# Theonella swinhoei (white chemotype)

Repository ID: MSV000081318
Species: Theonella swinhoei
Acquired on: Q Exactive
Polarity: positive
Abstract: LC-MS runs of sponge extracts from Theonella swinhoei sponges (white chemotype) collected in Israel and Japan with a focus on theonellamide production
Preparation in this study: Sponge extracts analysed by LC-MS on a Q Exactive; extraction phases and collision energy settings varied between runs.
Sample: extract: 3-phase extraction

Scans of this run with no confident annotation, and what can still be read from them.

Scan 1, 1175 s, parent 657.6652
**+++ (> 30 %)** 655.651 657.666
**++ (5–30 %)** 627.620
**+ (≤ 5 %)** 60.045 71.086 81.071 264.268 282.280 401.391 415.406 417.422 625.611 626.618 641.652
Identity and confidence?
Tentative formulas, best first: C44H85N2O+ (86% of fragment height). If C44H85N2O+: fragment formulas: 627.620 C42H79N2O+, 417.422 C28H53N2+, 401.391 C27H49N2+, 282.280 C18H36NO+, 60.045 C2H6NO+.

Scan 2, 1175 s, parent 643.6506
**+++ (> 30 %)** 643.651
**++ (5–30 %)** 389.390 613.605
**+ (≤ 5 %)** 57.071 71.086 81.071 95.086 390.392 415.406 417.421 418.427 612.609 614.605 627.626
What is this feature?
Neutral losses: CH5N to 612.609. Tentative formulas, best first: C43H83N2O+ (68% of fragment height). The first would be C43H82N2O as [M+H]+. If C43H83N2O+: peaks explained: 613.605 C41H77N2O+, 612.609 C42H78NO+, 417.421 C28H53N2+, 415.406 C28H51N2+, 389.390 C26H49N2+, 95.086 C7H11+, 81.071 C6H9+, 71.086 C5H11+, 57.071 C4H9+.

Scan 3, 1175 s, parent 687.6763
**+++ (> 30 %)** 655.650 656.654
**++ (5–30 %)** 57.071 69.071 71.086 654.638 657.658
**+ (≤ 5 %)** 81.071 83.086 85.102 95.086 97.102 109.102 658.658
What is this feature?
Small ions: 71.086 C5H11+, 69.071 C5H9+.

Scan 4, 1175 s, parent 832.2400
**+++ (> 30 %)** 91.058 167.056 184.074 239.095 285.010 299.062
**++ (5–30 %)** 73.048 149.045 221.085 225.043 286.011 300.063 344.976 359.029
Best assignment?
Likely siloxane background ion.

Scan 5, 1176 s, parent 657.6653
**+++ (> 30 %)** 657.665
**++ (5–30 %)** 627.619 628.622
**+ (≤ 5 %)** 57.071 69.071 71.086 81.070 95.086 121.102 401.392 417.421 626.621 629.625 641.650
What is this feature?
Small ions: 95.086 C7H11+, 81.070 C6H9+, 71.086 C5H11+, 69.071 C5H9+, 57.071 C4H9+.

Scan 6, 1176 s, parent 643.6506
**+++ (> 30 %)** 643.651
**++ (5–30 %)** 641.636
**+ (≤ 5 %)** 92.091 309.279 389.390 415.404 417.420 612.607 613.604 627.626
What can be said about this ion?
Tentative formulas, best first: C43H83N2O+ (56% of fragment height).

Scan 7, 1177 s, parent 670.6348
**+++ (> 30 %)** 641.635 642.639
**++ (5–30 %)** 60.045 [C2H6NO+] 70.066 [C4H8N+] 115.087 415.405 417.420 639.620 640.626 [C40H82NO4+ loss of CH2O] 643.642
**+ (≤ 5 %)** 57.071 [C4H9+] 81.071 [C6H9+] 95.086 [C7H11+] 655.654
What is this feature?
Likely the lipid Cer 41:0;O4 (C41H83NO5, [M+H]+). This scan alone may not settle the call.

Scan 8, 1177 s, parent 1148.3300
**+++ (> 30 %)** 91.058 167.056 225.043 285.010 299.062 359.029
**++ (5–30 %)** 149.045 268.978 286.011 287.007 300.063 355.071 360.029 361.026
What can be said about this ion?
Likely siloxane background ion.

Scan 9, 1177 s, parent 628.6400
**+++ (> 30 %)** 628.639 [C43H82NO+ precursor]
**++ (5–30 %)** 57.071 [C4H9+] 69.071 [C5H9+] 71.086 [C5H11+] 83.086 [C6H11+] 85.102 [C6H13+] 95.086 [C7H11+] 97.102 [C7H13+] 598.590 626.626
**+ (≤ 5 %)** 71.050 [C4H7O+] 81.070 [C6H9+] 109.102 [C8H13+] 612.613 [C42H78NO+ loss of CH4]
Which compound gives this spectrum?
Tentative composition C43H82NO+.

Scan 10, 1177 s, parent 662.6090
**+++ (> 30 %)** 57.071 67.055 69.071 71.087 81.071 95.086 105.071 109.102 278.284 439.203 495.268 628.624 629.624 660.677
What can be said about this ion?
Neutral losses: H2S to 628.624. Small ions: 109.102 C8H13+, 105.071 C8H9+, 95.086 C7H11+, 81.071 C6H9+, 69.071 C5H9+, 67.055 C5H7+.

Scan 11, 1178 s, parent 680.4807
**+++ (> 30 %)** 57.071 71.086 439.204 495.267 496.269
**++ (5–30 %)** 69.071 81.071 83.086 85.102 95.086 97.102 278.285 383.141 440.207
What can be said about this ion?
Small ions: 97.102 C7H13+, 95.086 C7H11+, 85.102 C6H13+, 83.086 C6H11+, 81.071 C6H9+, 71.086 C5H11+.

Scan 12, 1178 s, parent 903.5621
**+++ (> 30 %)** 503.245 521.258 537.250 [C32H33N4O4+] 538.257 [C29H36N3O7+] 539.261 565.245 [C33H33N4O5+]
**++ (5–30 %)** 460.225 [C27H30N3O4+] 473.235 493.262 504.248 515.246 547.240 [C35H33NO5+•] 566.248 575.265
Annotation?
[M+H]+ of C55H74N4O7; a weak lead is C=Cc1c(C)c2cc3nc(c4c5nc(cc6[nH]c(cc1[nH]2)c(C)c6CC)C(C)=C5C(=O)OC4(O)C(=O)OC)C(CCC(=O)OCC=C(C)CCCC(C)CCCC(C)CCCC(C)C)C3C or something close to it.
Possible structures for C55H74N4O7 [M+H]+ (probability): 58% C=Cc1c(C)c2cc3nc(c4c5nc(cc6[nH]c(cc1[nH]2)c(C)c6CC)C(C)=C5C(=O)OC4(O)C(=O)OC)C(CCC(=O)OCC=C(C)CCCC(C)CCCC(C)CCCC(C)C)C3C; 42% other

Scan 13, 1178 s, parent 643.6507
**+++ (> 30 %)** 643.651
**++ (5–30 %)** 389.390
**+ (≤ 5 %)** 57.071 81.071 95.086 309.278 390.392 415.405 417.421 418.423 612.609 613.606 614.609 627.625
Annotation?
Neutral losses: CH5N to 612.609. Small ions: 95.086 C7H11+, 81.071 C6H9+. Tentative formulas, best first: C43H83N2O+ (63% of fragment height).

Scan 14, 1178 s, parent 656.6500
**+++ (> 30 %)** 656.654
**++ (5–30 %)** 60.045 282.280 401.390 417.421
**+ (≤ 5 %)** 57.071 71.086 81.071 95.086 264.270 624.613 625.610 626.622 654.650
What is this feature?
Neutral losses: CH5N to 625.610. Small ions: 95.086 C7H11+, 81.071 C6H9+, 71.086 C5H11+, 60.045 C2H6NO+.

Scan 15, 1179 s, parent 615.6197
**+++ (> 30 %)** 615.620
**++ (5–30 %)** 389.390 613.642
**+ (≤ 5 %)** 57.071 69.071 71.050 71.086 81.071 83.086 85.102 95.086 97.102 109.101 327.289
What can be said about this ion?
Small ions: 109.101 C8H13+, 97.102 C7H13+, 95.086 C7H11+, 85.102 C6H13+, 83.086 C6H11+, 81.071 C6H9+, 71.086 C5H11+, 69.071 C5H9+, 57.071 C4H9+.

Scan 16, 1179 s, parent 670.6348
**+++ (> 30 %)** 115.087 641.635 642.638
**++ (5–30 %)** 69.071 [C5H9+] 70.066 [C4H8N+] 71.086 [C5H11+] 81.071 [C6H9+] 83.086 [C6H11+] 95.086 [C7H11+] 417.421 640.626 [C40H82NO4+ loss of CH2O] 643.640
**+ (≤ 5 %)** 57.071 [C4H9+] 97.102 [C7H13+]
Which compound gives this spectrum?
Likely the lipid Cer 41:0;O4 (C41H83NO5, [M+H]+). This scan alone may not settle the call.

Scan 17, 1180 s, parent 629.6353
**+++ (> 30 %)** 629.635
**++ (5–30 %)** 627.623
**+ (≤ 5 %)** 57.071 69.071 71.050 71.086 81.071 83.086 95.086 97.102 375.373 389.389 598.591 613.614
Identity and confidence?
Small ions: 97.102 C7H13+, 95.086 C7H11+, 83.086 C6H11+, 81.071 C6H9+, 71.086 C5H11+, 71.050 C4H7O+, 69.071 C5H9+, 57.071 C4H9+. Tentative formulas, best first: C42H81N2O+ (84% of fragment height).

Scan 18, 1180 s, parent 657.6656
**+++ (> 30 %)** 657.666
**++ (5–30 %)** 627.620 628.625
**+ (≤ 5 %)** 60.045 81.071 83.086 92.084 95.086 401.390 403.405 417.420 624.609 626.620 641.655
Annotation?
Small ions: 95.086 C7H11+, 83.086 C6H11+, 81.071 C6H9+, 60.045 C2H6NO+.

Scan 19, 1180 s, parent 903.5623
**+++ (> 30 %)** 503.245 521.255 537.251 [C32H33N4O4+] 538.258 [C29H36N3O7+] 539.261 565.246 [C33H33N4O5+]
**++ (5–30 %)** 460.223 [C27H30N3O4+] 473.237 493.265 [C36H33N2+] 504.250 515.246 547.228 566.248 575.267 [C35H35N4O4+]
Best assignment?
[M+H]+ of C55H74N4O7; a weak lead is C=Cc1c(C)c2cc3nc(c4c5nc(cc6[nH]c(cc1[nH]2)c(C)c6CC)C(C)=C5C(=O)OC4(O)C(=O)OC)C(CCC(=O)OCC=C(C)CCCC(C)CCCC(C)CCCC(C)C)C3C or something close to it. Likely class: Tetrapyrroles and derivatives.
Possible structures for C55H74N4O7 [M+H]+ (probability): 58% C=Cc1c(C)c2cc3nc(c4c5nc(cc6[nH]c(cc1[nH]2)c(C)c6CC)C(C)=C5C(=O)OC4(O)C(=O)OC)C(CCC(=O)OCC=C(C)CCCC(C)CCCC(C)CCCC(C)C)C3C; 42% other

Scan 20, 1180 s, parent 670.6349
**+++ (> 30 %)** 60.045 [C2H6NO+] 278.285 [C19H36N+] 296.295 [C19H38NO+] 415.405 639.621 640.627 [C40H82NO4+ loss of CH2O]
**++ (5–30 %)** 81.071 [C6H9+] 83.086 [C6H11+] 86.061 [C4H8NO+] 95.086 [C7H11+] 97.102 [C7H13+] 282.279 [C18H36NO+] 314.306 [C19H40NO2+] 417.422
Which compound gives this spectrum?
Likely the lipid Cer 41:0;O4 (C41H83NO5, [M+H]+).

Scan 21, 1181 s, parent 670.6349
**+++ (> 30 %)** 60.045 [C2H6NO+] 641.635
**++ (5–30 %)** 69.071 [C5H9+] 81.071 [C6H9+] 83.086 [C6H11+] 95.086 [C7H11+] 278.284 [C19H36N+] 282.280 [C18H36NO+] 296.295 [C19H38NO+] 297.298 415.405 417.420 639.620 640.626 [C40H82NO4+ loss of CH2O]
What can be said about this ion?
Likely the lipid Cer 41:0;O4 (C41H83NO5, [M+H]+).

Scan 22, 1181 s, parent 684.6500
**+++ (> 30 %)** 60.045 [C2H6NO+] 653.635 654.639
**++ (5–30 %)** 57.071 [C4H9+] 69.071 [C5H9+] 71.087 [C5H11+] 81.071 [C6H9+] 83.086 [C6H11+] 95.086 [C7H11+] 264.269 [C18H34N+] 278.285 [C19H36N+] 282.280 [C18H36NO+] 296.295 [C19H38NO+] 314.305 [C19H40NO2+]
What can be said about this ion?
A weak lead: Cer 42:0;O4, C42H85NO5, [M+H]+.

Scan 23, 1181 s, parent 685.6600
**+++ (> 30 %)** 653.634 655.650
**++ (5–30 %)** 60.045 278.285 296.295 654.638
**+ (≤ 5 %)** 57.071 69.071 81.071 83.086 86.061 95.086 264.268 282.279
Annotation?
Small ions: 60.045 C2H6NO+. Tentative formulas, best first: C45H85N2O2+ (86% of fragment height).

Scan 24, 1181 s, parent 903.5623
**+++ (> 30 %)** 503.245 504.248 521.256 537.250 [C32H33N4O4+] 538.257 [C29H36N3O7+] 539.262 565.245 [C33H33N4O5+]
**++ (5–30 %)** 91.058 460.225 [C27H30N3O4+] 493.264 522.258 547.228 566.247 575.267 [C35H35N4O4+]
What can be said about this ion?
[M+H]+ of C55H74N4O7; a weak lead is C=Cc1c(C)c2cc3nc(c4c5nc(cc6[nH]c(cc1[nH]2)c(C)c6CC)C(C)=C5C(=O)OC4(O)C(=O)OC)C(CCC(=O)OCC=C(C)CCCC(C)CCCC(C)CCCC(C)C)C3C or something close to it. Likely class: Tetrapyrroles and derivatives.
Possible structures for C55H74N4O7 [M+H]+ (probability): 56% C=Cc1c(C)c2cc3nc(c4c5nc(cc6[nH]c(cc1[nH]2)c(C)c6CC)C(C)=C5C(=O)OC4(O)C(=O)OC)C(CCC(=O)OCC=C(C)CCCC(C)CCCC(C)CCCC(C)C)C3C; 44% other

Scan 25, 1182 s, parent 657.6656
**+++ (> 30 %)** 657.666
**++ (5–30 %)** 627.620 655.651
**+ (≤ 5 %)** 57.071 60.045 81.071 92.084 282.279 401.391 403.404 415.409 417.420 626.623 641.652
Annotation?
Tentative formulas, best first: C44H85N2O+ (73% of fragment height). The first would be C44H84N2O as [M+H]+. If C44H85N2O+: peaks explained: 627.620 C42H79N2O+, 626.623 C43H80NO+, 401.391 C27H49N2+, 282.279 C18H36NO+, 60.045 C2H6NO+.

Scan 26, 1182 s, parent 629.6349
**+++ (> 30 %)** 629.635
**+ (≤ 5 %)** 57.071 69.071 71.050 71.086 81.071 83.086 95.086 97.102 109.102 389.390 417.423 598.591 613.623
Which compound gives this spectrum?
Tentative formulas, best first: C42H81N2O+ (62% of fragment height). The first would be C42H80N2O as [M+H]+. If C42H81N2O+: fragments: 417.423 C28H53N2+, 389.390 C26H49N2+, 109.102 C8H13+, 97.102 C7H13+, 95.086 C7H11+, 83.086 C6H11+, 81.071 C6H9+, 71.086 C5H11+, 71.050 C4H7O+, 69.071 C5H9+, 57.071 C4H9+.

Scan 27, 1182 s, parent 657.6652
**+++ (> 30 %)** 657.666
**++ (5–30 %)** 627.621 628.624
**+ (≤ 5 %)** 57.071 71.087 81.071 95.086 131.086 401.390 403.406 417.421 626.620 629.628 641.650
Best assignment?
Small ions: 131.086 C10H11+, 95.086 C7H11+, 81.071 C6H9+, 57.071 C4H9+.

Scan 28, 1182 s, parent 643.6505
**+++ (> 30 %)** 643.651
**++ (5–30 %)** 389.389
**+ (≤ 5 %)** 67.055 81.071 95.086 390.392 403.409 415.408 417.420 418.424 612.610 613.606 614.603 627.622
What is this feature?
Neutral losses: CH5N to 612.610. Tentative formulas, best first: C43H83N2O+ (73% of fragment height). The first would be C43H82N2O as [M+H]+. If C43H83N2O+: fragment formulas: 627.622 C42H79N2O+, 613.606 C41H77N2O+, 612.610 C42H78NO+, 417.420 C28H53N2+, 415.408 C28H51N2+, 389.389 C26H49N2+, 95.086 C7H11+, 81.071 C6H9+, 67.055 C5H7+.

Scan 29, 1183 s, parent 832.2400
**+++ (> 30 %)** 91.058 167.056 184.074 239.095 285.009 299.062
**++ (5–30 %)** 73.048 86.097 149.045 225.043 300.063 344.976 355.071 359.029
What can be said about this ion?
Likely siloxane background ion.
